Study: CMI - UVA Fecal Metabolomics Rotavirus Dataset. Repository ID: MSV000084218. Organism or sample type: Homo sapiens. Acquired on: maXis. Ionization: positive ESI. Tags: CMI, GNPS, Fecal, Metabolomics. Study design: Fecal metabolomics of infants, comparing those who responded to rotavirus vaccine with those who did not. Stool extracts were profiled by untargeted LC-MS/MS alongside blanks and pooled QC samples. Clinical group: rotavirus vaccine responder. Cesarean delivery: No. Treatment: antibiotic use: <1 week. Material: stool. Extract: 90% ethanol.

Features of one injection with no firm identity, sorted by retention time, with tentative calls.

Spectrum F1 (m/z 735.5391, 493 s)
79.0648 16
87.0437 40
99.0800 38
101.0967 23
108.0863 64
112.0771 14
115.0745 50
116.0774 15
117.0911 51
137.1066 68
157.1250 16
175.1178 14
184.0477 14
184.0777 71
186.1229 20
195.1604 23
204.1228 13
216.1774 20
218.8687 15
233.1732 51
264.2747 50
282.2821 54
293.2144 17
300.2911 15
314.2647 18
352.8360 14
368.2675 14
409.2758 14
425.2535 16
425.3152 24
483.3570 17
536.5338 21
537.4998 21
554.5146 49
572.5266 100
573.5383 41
Fragments with one fitting formula: 101.0967 C6H13O+, 87.0437 C4H7O2+. No formula scored well. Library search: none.

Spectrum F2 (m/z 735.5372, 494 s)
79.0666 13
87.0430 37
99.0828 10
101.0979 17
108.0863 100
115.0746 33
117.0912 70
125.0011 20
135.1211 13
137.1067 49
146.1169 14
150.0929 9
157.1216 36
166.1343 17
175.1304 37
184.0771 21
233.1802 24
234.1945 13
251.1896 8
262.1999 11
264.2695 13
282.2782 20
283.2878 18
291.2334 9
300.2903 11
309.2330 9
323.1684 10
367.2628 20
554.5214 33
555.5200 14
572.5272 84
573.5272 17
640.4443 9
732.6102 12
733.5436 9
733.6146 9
Fragments with one fitting formula: 117.0912 C6H13O2+. No formula scored well. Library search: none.

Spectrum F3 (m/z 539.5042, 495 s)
81.0696 21 C6H9+
83.0851 26 C6H11+
93.0704 15 C7H9+
97.0652 18 C6H9O+
97.1019 27 C7H13+
101.0584 12
107.0821 12
109.1026 11
111.0815 27 C7H11O+
111.1169 23 C8H15+
121.1008 35 C9H13+
123.1153 23
125.0976 12
129.0915 11 C7H13O2+
135.1197 21
136.1247 12
149.1341 16
151.1516 10
163.1478 13 C12H19+
171.1411 13
177.1629 12
199.1700 13 C12H23O2+
219.2150 16
229.2218 14
237.2218 27 C16H29O+
247.2432 64 C18H31+
248.2453 18
249.2509 10
255.2333 13 C16H31O2+
265.2563 100
266.2570 16
269.2517 12
283.2654 28
284.2641 12
311.2957 90 C20H39O2+
537.3453 12
Tentative composition C34H67O4+. Class: Fatty Acyls. Estimated probability 0.87.

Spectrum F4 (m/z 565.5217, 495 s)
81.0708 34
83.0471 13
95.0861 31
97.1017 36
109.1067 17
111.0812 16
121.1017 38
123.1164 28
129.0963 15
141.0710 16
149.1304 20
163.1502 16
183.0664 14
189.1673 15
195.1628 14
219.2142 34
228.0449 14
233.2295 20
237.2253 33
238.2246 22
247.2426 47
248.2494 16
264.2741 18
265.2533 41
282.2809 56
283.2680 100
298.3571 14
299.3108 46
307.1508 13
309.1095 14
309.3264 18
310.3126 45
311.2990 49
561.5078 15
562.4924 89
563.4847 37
Tentative composition C36H69O4+.

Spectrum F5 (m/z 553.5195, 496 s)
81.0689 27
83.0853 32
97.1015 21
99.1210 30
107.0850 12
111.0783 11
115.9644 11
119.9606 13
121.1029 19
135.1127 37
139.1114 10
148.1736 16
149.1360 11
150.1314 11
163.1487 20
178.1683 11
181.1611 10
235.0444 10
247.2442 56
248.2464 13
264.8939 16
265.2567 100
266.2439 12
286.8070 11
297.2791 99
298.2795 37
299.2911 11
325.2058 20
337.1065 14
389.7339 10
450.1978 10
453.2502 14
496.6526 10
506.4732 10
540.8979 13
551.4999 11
Tentative composition C35H69O4+. Some main peaks are unassigned, so the spectrum may be mixed.

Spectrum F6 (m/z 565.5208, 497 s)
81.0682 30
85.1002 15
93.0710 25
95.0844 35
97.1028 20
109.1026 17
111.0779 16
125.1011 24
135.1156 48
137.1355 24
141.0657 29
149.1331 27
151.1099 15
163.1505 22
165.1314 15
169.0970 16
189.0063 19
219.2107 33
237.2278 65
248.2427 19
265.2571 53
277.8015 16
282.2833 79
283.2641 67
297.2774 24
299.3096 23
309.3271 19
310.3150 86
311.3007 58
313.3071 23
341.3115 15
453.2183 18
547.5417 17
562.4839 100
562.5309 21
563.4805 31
Tentative composition C36H69O4+. Some main peaks are unassigned, so the spectrum may be mixed.

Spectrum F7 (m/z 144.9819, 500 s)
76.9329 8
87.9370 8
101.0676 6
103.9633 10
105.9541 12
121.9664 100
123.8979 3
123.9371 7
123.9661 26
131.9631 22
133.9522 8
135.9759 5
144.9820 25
Reads as inorganic or metal-containing ion. Estimated probability 0.80.

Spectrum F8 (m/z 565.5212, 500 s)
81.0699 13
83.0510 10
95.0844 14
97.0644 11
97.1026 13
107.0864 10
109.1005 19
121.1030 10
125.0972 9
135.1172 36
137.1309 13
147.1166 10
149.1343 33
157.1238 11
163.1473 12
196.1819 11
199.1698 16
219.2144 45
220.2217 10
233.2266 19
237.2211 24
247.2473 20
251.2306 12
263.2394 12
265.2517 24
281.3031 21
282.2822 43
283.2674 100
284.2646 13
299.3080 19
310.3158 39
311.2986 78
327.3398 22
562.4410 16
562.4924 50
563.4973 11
Tentative composition C36H69O4+. Some main peaks are unassigned, so the spectrum may be mixed.

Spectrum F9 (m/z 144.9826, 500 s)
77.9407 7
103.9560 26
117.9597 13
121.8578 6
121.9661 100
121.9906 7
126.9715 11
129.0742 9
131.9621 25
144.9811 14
Probably not a sample metabolite as such: iron adduct ion, FeC3H7NO2+. Estimated probability 0.95.

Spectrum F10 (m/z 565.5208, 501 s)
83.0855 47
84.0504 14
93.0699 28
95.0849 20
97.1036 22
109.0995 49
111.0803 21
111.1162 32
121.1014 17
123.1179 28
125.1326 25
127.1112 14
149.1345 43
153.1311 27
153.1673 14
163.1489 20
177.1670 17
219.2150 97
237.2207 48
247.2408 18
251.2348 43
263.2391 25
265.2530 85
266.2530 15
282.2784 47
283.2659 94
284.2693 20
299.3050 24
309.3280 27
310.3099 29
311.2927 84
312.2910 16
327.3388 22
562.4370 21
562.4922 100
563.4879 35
Tentative composition C36H69O4+.

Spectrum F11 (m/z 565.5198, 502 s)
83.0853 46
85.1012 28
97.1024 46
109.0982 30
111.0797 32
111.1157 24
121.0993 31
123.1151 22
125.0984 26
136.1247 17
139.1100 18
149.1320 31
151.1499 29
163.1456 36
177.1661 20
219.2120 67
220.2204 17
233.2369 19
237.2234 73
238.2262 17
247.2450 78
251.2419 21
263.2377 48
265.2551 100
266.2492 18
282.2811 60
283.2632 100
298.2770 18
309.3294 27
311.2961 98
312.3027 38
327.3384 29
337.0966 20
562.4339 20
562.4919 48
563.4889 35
Composition C36H69O4+; not identified further.

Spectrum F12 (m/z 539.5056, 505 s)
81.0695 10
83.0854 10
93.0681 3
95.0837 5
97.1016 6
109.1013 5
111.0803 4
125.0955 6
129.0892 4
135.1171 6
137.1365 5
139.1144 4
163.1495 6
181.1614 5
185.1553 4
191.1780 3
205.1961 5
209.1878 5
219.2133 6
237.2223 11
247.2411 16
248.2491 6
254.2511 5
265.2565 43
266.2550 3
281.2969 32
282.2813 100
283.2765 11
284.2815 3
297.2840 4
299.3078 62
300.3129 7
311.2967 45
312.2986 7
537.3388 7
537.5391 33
Tentative composition C34H67O4+. This scan alone may not settle the call. Some main peaks are unassigned, so the spectrum may be mixed.

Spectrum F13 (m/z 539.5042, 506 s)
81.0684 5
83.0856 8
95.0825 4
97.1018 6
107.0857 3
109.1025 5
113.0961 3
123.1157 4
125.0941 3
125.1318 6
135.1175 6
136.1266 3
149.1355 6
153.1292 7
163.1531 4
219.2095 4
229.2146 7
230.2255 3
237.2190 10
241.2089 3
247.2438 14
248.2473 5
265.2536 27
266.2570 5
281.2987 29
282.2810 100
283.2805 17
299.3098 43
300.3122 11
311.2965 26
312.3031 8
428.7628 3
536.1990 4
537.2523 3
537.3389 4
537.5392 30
Tentative composition C34H67O4+. This scan alone may not settle the call. Some main peaks are unassigned, so the spectrum may be mixed.

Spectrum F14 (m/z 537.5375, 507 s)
81.0687 3
83.0855 4 C6H11+
85.1016 2
93.0693 2
95.0856 3
97.1005 3
109.0657 2
109.1041 2
115.0769 2
121.1006 3
123.1156 4
135.1183 4
137.1335 3
139.1135 2
149.1341 3
165.1631 3
167.1483 2
181.1594 3
191.1786 2
199.1730 2
213.1844 2
237.2208 4 C16H29O+
247.2444 10
248.2475 3
265.2531 16 C18H33O+
281.2958 28 C18H37N2+
282.2812 100 C18H36NO+
283.2846 26
284.2878 3
299.3075 51 C18H39N2O+
300.3120 7
311.2942 15 C20H39O2+
312.2993 4
368.1685 2
501.4690 2
537.5370 31 precursor
[M+H]+ of C34H68N2O2; a weak lead is N-[2-(hexadecanoylamino)ethyl]hexadecanamide, CCCCCCCCCCCCCCCC(=O)NCCNC(=O)CCCCCCCCCCCCCCC or something close to it. Estimated probability 0.63.
Structure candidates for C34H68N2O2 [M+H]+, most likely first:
  N-[2-(hexadecanoylamino)ethyl]hexadecanamide, CCCCCCCCCCCCCCCC(=O)NCCNC(=O)CCCCCCCCCCCCCCC, p=0.63
  none of these, p=0.37

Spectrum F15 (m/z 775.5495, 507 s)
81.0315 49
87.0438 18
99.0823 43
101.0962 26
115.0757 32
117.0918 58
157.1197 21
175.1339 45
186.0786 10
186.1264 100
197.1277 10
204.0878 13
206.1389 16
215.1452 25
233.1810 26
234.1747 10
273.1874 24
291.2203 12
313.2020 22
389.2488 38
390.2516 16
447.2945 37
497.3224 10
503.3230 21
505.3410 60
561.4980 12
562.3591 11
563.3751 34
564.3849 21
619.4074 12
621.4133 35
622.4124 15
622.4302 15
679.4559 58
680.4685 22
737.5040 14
Fragments with one fitting formula: 117.0918 C6H13O2+, 115.0757 C6H11O2+, 87.0438 C4H7O2+. No formula scored well. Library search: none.
